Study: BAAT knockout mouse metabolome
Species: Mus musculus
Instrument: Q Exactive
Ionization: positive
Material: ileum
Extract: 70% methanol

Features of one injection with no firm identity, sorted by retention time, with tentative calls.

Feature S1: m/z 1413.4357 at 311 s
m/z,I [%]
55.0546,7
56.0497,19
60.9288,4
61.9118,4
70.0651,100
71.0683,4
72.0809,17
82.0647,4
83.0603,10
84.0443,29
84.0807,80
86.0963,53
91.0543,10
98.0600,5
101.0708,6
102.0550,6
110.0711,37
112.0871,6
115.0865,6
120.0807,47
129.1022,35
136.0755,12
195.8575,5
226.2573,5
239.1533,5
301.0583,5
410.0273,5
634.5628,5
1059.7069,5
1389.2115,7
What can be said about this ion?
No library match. No formula scored well. Small ions: 136.0755 C8H10NO+, 129.1022 C6H13N2O+, 120.0807 C8H10N+, 115.0865 C5H11N2O+, 112.0871 C5H10N3+, 110.0711 C5H8N3+, 102.0550 C4H8NO2+, 101.0708 C4H9N2O+, 91.0543 C7H7+, 86.0963 C5H12N+, 84.0807 C5H10N+, 84.0443 C4H6NO+, 83.0603 C4H7N2+, 72.0809 C4H10N+, 70.0651 C4H8N+, 56.0497 C3H6N+, 55.0546 C4H7+. Commonly read as 120.0807 (phenylalanine immonium), 110.0711 (histidine immonium), 86.0963 (leucine or isoleucine immonium), though other structures fit.

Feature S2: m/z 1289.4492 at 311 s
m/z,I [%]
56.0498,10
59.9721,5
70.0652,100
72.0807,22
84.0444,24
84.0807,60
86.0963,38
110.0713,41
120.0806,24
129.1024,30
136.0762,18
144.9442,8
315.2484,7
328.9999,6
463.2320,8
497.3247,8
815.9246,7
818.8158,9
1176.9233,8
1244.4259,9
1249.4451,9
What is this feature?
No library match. No formula scored well. Small ions: 136.0762 C8H10NO+, 129.1024 C6H13N2O+, 120.0806 C8H10N+, 110.0713 C5H8N3+, 86.0963 C5H12N+, 84.0807 C5H10N+, 84.0444 C4H6NO+, 72.0807 C4H10N+, 70.0652 C4H8N+, 56.0498 C3H6N+. Commonly read as 136.0762 (tyrosine immonium), 120.0806 (phenylalanine immonium), 110.0713 (histidine immonium), though other structures fit.

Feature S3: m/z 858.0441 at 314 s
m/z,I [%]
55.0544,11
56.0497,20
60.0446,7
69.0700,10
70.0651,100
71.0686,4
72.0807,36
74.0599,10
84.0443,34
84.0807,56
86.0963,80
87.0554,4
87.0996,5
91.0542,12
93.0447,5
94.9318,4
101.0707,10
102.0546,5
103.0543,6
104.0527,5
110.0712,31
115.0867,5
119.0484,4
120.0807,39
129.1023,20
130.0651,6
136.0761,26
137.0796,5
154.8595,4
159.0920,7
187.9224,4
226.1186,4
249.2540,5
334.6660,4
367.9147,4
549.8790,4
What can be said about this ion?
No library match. No formula scored well. Small ions: 159.0920 C10H11N2+, 136.0761 C8H10NO+, 130.0651 C9H8N+, 129.1023 C6H13N2O+, 120.0807 C8H10N+, 110.0712 C5H8N3+, 103.0543 C8H7+, 101.0707 C4H9N2O+, 91.0542 C7H7+, 86.0963 C5H12N+, 84.0807 C5H10N+, 84.0443 C4H6NO+, 74.0599 C3H8NO+, 72.0807 C4H10N+, 70.0651 C4H8N+, 69.0700 C5H9+, 60.0446 C2H6NO+, 56.0497 C3H6N+, 55.0544 C4H7+. Commonly read as 136.0761 (tyrosine immonium), 120.0807 (phenylalanine immonium), 110.0712 (histidine immonium), though other structures fit.

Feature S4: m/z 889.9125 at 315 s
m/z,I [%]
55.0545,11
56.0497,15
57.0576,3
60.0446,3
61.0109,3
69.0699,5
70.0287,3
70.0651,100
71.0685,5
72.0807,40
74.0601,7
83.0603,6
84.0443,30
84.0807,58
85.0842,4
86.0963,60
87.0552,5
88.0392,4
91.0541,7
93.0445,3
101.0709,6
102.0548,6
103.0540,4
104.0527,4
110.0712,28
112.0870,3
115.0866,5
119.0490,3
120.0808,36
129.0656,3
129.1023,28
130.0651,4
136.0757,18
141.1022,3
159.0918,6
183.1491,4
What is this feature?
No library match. No formula scored well. Small ions: 159.0918 C10H11N2+, 136.0757 C8H10NO+, 129.1023 C6H13N2O+, 120.0808 C8H10N+, 110.0712 C5H8N3+, 102.0548 C4H8NO2+, 101.0709 C4H9N2O+, 91.0541 C7H7+, 87.0552 C3H7N2O+, 86.0963 C5H12N+, 84.0807 C5H10N+, 84.0443 C4H6NO+, 83.0603 C4H7N2+, 74.0601 C3H8NO+, 72.0807 C4H10N+, 70.0651 C4H8N+, 69.0699 C5H9+, 56.0497 C3H6N+, 55.0545 C4H7+. Commonly read as 136.0757 (tyrosine immonium), 120.0808 (phenylalanine immonium), 110.0712 (histidine immonium), though other structures fit.

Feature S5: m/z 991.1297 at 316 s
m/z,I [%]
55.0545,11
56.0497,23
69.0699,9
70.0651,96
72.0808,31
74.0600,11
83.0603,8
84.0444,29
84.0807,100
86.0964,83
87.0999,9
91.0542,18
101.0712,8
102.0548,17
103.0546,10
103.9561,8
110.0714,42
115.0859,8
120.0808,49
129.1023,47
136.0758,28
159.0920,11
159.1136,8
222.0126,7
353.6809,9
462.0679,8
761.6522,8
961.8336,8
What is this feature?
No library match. No formula scored well. Small ions: 159.0920 C10H11N2+, 136.0758 C8H10NO+, 129.1023 C6H13N2O+, 120.0808 C8H10N+, 115.0859 C5H11N2O+, 110.0714 C5H8N3+, 103.0546 C8H7+, 102.0548 C4H8NO2+, 101.0712 C4H9N2O+, 91.0542 C7H7+, 86.0964 C5H12N+, 84.0807 C5H10N+, 84.0444 C4H6NO+, 83.0603 C4H7N2+, 74.0600 C3H8NO+, 72.0808 C4H10N+, 70.0651 C4H8N+, 69.0699 C5H9+, 56.0497 C3H6N+, 55.0545 C4H7+. Commonly read as 136.0758 (tyrosine immonium), 120.0808 (phenylalanine immonium), 110.0714 (histidine immonium), though other structures fit.

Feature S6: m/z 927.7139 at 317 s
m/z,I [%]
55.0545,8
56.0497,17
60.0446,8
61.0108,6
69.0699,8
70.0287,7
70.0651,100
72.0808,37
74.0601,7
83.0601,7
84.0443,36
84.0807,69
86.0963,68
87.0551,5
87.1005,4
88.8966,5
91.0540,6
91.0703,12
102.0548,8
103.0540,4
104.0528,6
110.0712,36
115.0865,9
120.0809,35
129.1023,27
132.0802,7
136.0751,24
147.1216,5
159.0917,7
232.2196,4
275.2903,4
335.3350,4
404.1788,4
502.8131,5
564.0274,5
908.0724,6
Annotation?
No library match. No formula scored well. Small ions: 159.0917 C10H11N2+, 132.0802 C9H10N+, 129.1023 C6H13N2O+, 120.0809 C8H10N+, 115.0865 C5H11N2O+, 110.0712 C5H8N3+, 102.0548 C4H8NO2+, 91.0540 C7H7+, 86.0963 C5H12N+, 84.0807 C5H10N+, 84.0443 C4H6NO+, 83.0601 C4H7N2+, 74.0601 C3H8NO+, 72.0808 C4H10N+, 70.0651 C4H8N+, 70.0287 C3H4NO+, 69.0699 C5H9+, 60.0446 C2H6NO+, 56.0497 C3H6N+, 55.0545 C4H7+. Commonly read as 120.0809 (phenylalanine immonium), 110.0712 (histidine immonium), 86.0963 (leucine or isoleucine immonium), though other structures fit.

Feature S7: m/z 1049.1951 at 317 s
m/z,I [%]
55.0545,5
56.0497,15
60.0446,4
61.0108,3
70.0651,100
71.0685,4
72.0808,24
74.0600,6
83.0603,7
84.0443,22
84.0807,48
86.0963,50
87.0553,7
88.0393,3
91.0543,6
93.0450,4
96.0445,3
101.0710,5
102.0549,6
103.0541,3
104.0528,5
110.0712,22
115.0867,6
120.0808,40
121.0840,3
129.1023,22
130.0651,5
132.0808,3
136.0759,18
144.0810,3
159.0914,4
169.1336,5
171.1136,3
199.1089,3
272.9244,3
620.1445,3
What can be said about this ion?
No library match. No formula scored well. Small ions: 136.0759 C8H10NO+, 129.1023 C6H13N2O+, 120.0808 C8H10N+, 115.0867 C5H11N2O+, 110.0712 C5H8N3+, 102.0549 C4H8NO2+, 101.0710 C4H9N2O+, 91.0543 C7H7+, 87.0553 C3H7N2O+, 86.0963 C5H12N+, 84.0807 C5H10N+, 84.0443 C4H6NO+, 83.0603 C4H7N2+, 74.0600 C3H8NO+, 72.0808 C4H10N+, 70.0651 C4H8N+, 56.0497 C3H6N+, 55.0545 C4H7+. Commonly read as 136.0759 (tyrosine immonium), 120.0808 (phenylalanine immonium), 110.0712 (histidine immonium), though other structures fit.

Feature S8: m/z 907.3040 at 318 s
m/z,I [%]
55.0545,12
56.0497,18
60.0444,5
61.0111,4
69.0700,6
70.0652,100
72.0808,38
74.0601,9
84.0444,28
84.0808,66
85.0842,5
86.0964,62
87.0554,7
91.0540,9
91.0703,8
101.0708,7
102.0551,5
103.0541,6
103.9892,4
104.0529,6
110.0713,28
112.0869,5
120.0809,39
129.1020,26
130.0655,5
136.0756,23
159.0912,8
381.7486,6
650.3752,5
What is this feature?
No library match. No formula scored well. Small ions: 159.0912 C10H11N2+, 136.0756 C8H10NO+, 129.1020 C6H13N2O+, 120.0809 C8H10N+, 110.0713 C5H8N3+, 103.0541 C8H7+, 101.0708 C4H9N2O+, 91.0540 C7H7+, 87.0554 C3H7N2O+, 86.0964 C5H12N+, 84.0808 C5H10N+, 84.0444 C4H6NO+, 74.0601 C3H8NO+, 72.0808 C4H10N+, 70.0652 C4H8N+, 69.0700 C5H9+, 60.0444 C2H6NO+, 56.0497 C3H6N+, 55.0545 C4H7+. Commonly read as 136.0756 (tyrosine immonium), 120.0809 (phenylalanine immonium), 110.0713 (histidine immonium), though other structures fit.

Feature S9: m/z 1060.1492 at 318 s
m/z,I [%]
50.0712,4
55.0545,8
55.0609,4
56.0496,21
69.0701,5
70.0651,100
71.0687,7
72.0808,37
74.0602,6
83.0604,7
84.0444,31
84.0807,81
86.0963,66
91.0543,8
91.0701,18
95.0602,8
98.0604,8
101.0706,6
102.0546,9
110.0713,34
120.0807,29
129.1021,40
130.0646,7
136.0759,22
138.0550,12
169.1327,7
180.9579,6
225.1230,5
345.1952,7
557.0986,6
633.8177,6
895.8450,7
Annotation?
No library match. No formula scored well. Small ions: 138.0550 C7H8NO2+, 136.0759 C8H10NO+, 130.0646 C9H8N+, 129.1021 C6H13N2O+, 120.0807 C8H10N+, 110.0713 C5H8N3+, 102.0546 C4H8NO2+, 101.0706 C4H9N2O+, 98.0604 C5H8NO+, 95.0602 C5H7N2+, 91.0543 C7H7+, 86.0963 C5H12N+, 84.0807 C5H10N+, 84.0444 C4H6NO+, 83.0604 C4H7N2+, 74.0602 C3H8NO+, 72.0808 C4H10N+, 70.0651 C4H8N+, 69.0701 C5H9+, 56.0496 C3H6N+, 55.0545 C4H7+. Commonly read as 136.0759 (tyrosine immonium), 120.0807 (phenylalanine immonium), 110.0713 (histidine immonium), though other structures fit.

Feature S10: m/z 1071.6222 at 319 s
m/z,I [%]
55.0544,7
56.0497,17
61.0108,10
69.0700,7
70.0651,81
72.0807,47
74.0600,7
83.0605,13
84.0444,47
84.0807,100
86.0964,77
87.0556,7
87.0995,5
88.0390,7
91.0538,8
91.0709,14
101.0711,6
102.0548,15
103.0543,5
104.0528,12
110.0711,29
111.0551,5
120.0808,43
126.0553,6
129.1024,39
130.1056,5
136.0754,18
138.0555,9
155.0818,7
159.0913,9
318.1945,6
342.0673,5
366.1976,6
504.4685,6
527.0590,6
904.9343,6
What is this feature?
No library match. No formula scored well. Small ions: 159.0913 C10H11N2+, 155.0818 C7H11N2O2+, 136.0754 C8H10NO+, 129.1024 C6H13N2O+, 126.0553 C6H8NO2+, 120.0808 C8H10N+, 110.0711 C5H8N3+, 103.0543 C8H7+, 102.0548 C4H8NO2+, 101.0711 C4H9N2O+, 91.0538 C7H7+, 88.0390 C3H6NO2+, 87.0556 C3H7N2O+, 86.0964 C5H12N+, 84.0807 C5H10N+, 84.0444 C4H6NO+, 83.0605 C4H7N2+, 74.0600 C3H8NO+, 72.0807 C4H10N+, 70.0651 C4H8N+, 69.0700 C5H9+, 56.0497 C3H6N+, 55.0544 C4H7+. Commonly read as 136.0754 (tyrosine immonium), 120.0808 (phenylalanine immonium), 110.0711 (histidine immonium), though other structures fit.

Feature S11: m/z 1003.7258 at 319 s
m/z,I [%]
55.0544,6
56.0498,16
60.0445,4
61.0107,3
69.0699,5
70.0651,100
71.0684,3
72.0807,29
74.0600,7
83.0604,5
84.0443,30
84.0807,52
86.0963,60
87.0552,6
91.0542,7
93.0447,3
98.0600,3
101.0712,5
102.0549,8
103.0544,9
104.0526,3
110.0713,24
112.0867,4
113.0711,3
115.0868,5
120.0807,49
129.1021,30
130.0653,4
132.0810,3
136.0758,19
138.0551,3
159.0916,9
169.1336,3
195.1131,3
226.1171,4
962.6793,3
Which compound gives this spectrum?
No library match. No formula scored well. Small ions: 159.0916 C10H11N2+, 136.0758 C8H10NO+, 129.1021 C6H13N2O+, 120.0807 C8H10N+, 110.0713 C5H8N3+, 103.0544 C8H7+, 102.0549 C4H8NO2+, 91.0542 C7H7+, 87.0552 C3H7N2O+, 86.0963 C5H12N+, 84.0807 C5H10N+, 84.0443 C4H6NO+, 83.0604 C4H7N2+, 74.0600 C3H8NO+, 72.0807 C4H10N+, 70.0651 C4H8N+, 56.0498 C3H6N+, 55.0544 C4H7+. Commonly read as 136.0758 (tyrosine immonium), 120.0807 (phenylalanine immonium), 110.0713 (histidine immonium), though other structures fit.

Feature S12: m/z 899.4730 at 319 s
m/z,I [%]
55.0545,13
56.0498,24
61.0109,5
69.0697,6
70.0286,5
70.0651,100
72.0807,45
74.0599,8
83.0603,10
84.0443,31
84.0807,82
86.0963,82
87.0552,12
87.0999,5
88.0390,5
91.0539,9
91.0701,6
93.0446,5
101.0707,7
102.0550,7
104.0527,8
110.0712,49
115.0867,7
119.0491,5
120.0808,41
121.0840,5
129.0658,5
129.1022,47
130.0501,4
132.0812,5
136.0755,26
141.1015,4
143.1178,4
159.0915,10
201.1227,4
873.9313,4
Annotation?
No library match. No formula scored well. Small ions: 159.0915 C10H11N2+, 136.0755 C8H10NO+, 129.1022 C6H13N2O+, 129.0658 C5H9N2O2+, 120.0808 C8H10N+, 115.0867 C5H11N2O+, 110.0712 C5H8N3+, 102.0550 C4H8NO2+, 101.0707 C4H9N2O+, 91.0539 C7H7+, 87.0552 C3H7N2O+, 86.0963 C5H12N+, 84.0807 C5H10N+, 84.0443 C4H6NO+, 83.0603 C4H7N2+, 74.0599 C3H8NO+, 72.0807 C4H10N+, 70.0651 C4H8N+, 69.0697 C5H9+, 56.0498 C3H6N+, 55.0545 C4H7+. Commonly read as 136.0755 (tyrosine immonium), 120.0808 (phenylalanine immonium), 110.0712 (histidine immonium), though other structures fit.

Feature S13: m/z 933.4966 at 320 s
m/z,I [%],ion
55.0545,9,C4H7+
56.0497,19,C3H6N+
60.0446,7,C2H6NO+
69.0699,4,C5H9+
70.0651,100,C4H8N+
71.0685,3,
72.0807,41,C4H10N+
74.0598,6,C3H8NO+
83.0603,6,C4H7N2+
84.0443,34,C4H6NO+
84.0807,59,C5H10N+
85.0841,7,
86.0964,66,C5H12N+
87.0553,5,C3H7N2O+
91.0541,7,C7H7+
91.0625,10,
93.0446,5,C5H5N2+
101.0709,6,C4H9N2O+
102.0549,10,C4H8NO2+
103.0542,5,C8H7+
104.0527,5,
110.0712,31,C5H8N3+
113.0707,3,
115.0867,5,C5H11N2O+
120.0809,34,C8H10N+
127.0873,4,C6H11N2O+
129.1021,28,C6H13N2O+
130.0652,5,C9H8N+
136.0761,14,C8H10NO+
141.1014,4,
143.1178,6,C7H15N2O+
392.8185,3,
419.0132,3,
607.6492,3,
660.0389,3,
789.8215,4,
What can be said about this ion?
Tentative composition C50H65N10O8+.

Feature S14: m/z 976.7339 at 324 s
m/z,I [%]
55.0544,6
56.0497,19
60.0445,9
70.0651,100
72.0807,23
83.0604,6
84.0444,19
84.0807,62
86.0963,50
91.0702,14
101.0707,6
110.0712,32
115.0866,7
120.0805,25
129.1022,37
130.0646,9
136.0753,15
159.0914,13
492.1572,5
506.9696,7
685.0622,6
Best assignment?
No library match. No formula scored well. Small ions: 159.0914 C10H11N2+, 136.0753 C8H10NO+, 130.0646 C9H8N+, 129.1022 C6H13N2O+, 120.0805 C8H10N+, 115.0866 C5H11N2O+, 110.0712 C5H8N3+, 101.0707 C4H9N2O+, 86.0963 C5H12N+, 84.0807 C5H10N+, 84.0444 C4H6NO+, 83.0604 C4H7N2+, 72.0807 C4H10N+, 70.0651 C4H8N+, 60.0445 C2H6NO+, 56.0497 C3H6N+, 55.0544 C4H7+. Commonly read as 120.0805 (phenylalanine immonium), 110.0712 (histidine immonium), 86.0963 (leucine or isoleucine immonium), though other structures fit.

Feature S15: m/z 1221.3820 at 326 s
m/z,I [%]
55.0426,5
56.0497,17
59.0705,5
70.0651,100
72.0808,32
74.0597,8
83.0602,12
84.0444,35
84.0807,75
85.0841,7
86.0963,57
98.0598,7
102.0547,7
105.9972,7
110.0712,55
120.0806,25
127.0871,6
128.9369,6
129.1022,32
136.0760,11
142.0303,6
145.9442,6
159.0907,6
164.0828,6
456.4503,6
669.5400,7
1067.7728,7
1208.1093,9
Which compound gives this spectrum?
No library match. No formula scored well. Small ions: 136.0760 C8H10NO+, 129.1022 C6H13N2O+, 127.0871 C6H11N2O+, 120.0806 C8H10N+, 110.0712 C5H8N3+, 102.0547 C4H8NO2+, 98.0598 C5H8NO+, 86.0963 C5H12N+, 84.0807 C5H10N+, 84.0444 C4H6NO+, 83.0602 C4H7N2+, 74.0597 C3H8NO+, 72.0808 C4H10N+, 70.0651 C4H8N+, 56.0497 C3H6N+. Commonly read as 120.0806 (phenylalanine immonium), 110.0712 (histidine immonium), 86.0963 (leucine or isoleucine immonium), though other structures fit.

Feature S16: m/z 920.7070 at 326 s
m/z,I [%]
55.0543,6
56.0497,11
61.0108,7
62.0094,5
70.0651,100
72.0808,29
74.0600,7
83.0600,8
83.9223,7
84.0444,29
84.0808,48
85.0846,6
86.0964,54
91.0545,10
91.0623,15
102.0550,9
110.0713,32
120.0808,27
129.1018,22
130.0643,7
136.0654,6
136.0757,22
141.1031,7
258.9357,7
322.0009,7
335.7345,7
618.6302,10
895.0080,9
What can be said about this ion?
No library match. No formula scored well. Small ions: 136.0757 C8H10NO+, 129.1018 C6H13N2O+, 120.0808 C8H10N+, 110.0713 C5H8N3+, 102.0550 C4H8NO2+, 91.0545 C7H7+, 86.0964 C5H12N+, 84.0808 C5H10N+, 84.0444 C4H6NO+, 83.0600 C4H7N2+, 74.0600 C3H8NO+, 72.0808 C4H10N+, 70.0651 C4H8N+, 56.0497 C3H6N+, 55.0543 C4H7+. Commonly read as 136.0757 (tyrosine immonium), 120.0808 (phenylalanine immonium), 110.0713 (histidine immonium), though other structures fit.
